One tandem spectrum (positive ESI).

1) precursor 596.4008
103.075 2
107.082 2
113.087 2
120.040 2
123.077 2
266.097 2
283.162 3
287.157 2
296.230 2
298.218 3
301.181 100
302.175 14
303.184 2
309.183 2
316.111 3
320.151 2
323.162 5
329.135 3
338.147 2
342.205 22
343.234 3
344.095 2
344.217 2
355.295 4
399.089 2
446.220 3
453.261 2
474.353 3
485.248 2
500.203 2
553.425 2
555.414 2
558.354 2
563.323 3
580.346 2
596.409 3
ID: Formula candidates: C36H54NO6+ (79% of fragment height). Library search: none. It comes off at 1312 s.

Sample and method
Organism: Streptomyces
MS platform: micrOTOF-Q II
Run details: material: bacterial culture extract; insecticidal activity class: A; medium: A1 liquid medium; extract: ethyl acetate; method: C18 reverse phase, ESI positive, micrOTOF-Q II
Study: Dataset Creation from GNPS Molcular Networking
